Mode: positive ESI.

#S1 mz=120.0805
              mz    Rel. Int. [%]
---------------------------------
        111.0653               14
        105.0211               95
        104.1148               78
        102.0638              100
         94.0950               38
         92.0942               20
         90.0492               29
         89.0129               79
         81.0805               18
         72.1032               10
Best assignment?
Ion formula probably C8H10N+. This scan alone may not settle the call. Some main peaks are unassigned, so the spectrum may be mixed. RT 475 s.

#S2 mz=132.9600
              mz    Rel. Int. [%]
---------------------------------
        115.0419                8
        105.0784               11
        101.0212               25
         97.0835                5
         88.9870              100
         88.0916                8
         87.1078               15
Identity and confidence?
Reads as inorganic or metal-containing ion. This scan alone may not settle the call. Confidence 0.78. RT 472 s.

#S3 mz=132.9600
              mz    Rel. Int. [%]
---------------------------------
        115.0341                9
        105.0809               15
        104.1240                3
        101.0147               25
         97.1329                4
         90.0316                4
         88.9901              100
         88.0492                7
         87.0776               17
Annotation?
Reads as inorganic or metal-containing ion. This scan alone may not settle the call. Confidence 0.78. RT 479 s.

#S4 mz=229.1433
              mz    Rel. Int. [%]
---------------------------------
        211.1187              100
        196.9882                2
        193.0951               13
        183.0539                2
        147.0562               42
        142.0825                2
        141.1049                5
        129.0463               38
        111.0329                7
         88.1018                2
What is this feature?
Ion formula C12H21O4+; adduct and structure open. This scan alone may not settle the call. Some main peaks are unassigned, so the spectrum may be mixed. RT 471 s.

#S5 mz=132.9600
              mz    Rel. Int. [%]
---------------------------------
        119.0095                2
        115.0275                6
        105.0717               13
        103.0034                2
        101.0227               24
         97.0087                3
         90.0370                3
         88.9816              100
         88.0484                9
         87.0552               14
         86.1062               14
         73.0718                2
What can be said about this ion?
Reads as inorganic or metal-containing ion. This scan alone may not settle the call. Confidence 0.78. RT 474 s.

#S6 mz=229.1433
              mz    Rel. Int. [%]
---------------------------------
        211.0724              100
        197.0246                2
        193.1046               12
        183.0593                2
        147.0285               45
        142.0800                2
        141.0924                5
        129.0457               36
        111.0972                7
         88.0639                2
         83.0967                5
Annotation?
Ion formula probably C12H21O4+. This scan alone may not settle the call. Some main peaks are unassigned, so the spectrum may be mixed. RT 470 s.

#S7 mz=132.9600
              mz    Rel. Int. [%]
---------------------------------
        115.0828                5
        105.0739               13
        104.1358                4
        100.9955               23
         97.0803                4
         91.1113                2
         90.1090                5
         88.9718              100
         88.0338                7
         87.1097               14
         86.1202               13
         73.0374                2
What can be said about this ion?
Reads as inorganic or metal-containing ion. This scan alone may not settle the call. Confidence 0.78. RT 477 s.

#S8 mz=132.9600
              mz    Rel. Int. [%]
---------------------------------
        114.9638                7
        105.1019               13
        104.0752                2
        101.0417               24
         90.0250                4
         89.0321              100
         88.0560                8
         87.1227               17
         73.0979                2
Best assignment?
Reads as inorganic or metal-containing ion. This scan alone may not settle the call. Confidence 0.78. RT 478 s.

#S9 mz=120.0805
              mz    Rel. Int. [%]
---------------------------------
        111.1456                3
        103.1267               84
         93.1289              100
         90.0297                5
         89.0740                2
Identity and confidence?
Ion formula probably C8H10N+. This scan alone may not settle the call. Some main peaks are unassigned, so the spectrum may be mixed. RT 474 s.

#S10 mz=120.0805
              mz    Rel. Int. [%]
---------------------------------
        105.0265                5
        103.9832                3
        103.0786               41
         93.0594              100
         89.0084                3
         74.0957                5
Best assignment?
Ion formula probably C8H10N+. This scan alone may not settle the call. Some main peaks are unassigned, so the spectrum may be mixed. RT 473 s.

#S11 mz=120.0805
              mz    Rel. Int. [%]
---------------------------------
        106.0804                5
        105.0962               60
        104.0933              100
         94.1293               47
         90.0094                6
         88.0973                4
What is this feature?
Ion formula probably C8H10N+. This scan alone may not settle the call. Some main peaks are unassigned, so the spectrum may be mixed. RT 487 s.

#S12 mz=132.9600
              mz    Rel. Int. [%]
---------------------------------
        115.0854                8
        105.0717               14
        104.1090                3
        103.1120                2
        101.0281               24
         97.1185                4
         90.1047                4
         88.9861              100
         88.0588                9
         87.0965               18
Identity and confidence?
Reads as inorganic or metal-containing ion. This scan alone may not settle the call. Confidence 0.78. RT 475 s.

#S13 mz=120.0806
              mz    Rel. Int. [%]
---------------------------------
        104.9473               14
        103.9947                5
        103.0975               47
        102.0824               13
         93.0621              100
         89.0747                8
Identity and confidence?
Ion formula probably C8H10N+. This scan alone may not settle the call. Some main peaks are unassigned, so the spectrum may be mixed. RT 471 s.

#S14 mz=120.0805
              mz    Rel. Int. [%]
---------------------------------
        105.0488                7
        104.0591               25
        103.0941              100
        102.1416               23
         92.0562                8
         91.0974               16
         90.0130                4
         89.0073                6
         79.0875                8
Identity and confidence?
Ion formula probably C8H10N+. This scan alone may not settle the call. Some main peaks are unassigned, so the spectrum may be mixed. RT 488 s.

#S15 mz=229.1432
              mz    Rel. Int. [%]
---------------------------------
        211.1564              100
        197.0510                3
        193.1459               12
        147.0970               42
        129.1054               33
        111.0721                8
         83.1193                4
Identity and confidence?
Ion formula probably C12H21O4+. This scan alone may not settle the call. Some main peaks are unassigned, so the spectrum may be mixed. RT 469 s.

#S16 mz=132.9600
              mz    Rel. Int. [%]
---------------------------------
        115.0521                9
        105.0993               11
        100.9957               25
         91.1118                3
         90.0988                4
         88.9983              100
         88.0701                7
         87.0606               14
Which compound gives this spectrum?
Reads as inorganic or metal-containing ion. This scan alone may not settle the call. Confidence 0.78. RT 488 s.

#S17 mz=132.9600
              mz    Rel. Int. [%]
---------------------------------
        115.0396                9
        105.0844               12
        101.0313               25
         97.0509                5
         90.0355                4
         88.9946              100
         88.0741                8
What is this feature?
Reads as inorganic or metal-containing ion. This scan alone may not settle the call. Confidence 0.78. RT 471 s.

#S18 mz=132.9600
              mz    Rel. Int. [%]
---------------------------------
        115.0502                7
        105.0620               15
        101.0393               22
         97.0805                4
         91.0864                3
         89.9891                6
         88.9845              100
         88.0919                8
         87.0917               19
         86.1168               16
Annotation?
Reads as inorganic or metal-containing ion. This scan alone may not settle the call. Confidence 0.78. RT 470 s.

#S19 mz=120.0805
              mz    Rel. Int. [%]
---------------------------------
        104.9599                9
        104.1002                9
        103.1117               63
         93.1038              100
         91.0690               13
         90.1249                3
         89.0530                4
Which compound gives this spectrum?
Ion formula C8H10N+; adduct and structure open. This scan alone may not settle the call. Some main peaks are unassigned, so the spectrum may be mixed. RT 472 s.

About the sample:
Mass spectrometer: LTQ Orbitrap Velos (Thermo Scientific)
Run type: pooled QC
Project: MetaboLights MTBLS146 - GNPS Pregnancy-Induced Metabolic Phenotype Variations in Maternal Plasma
Keywords: Homo sapiens
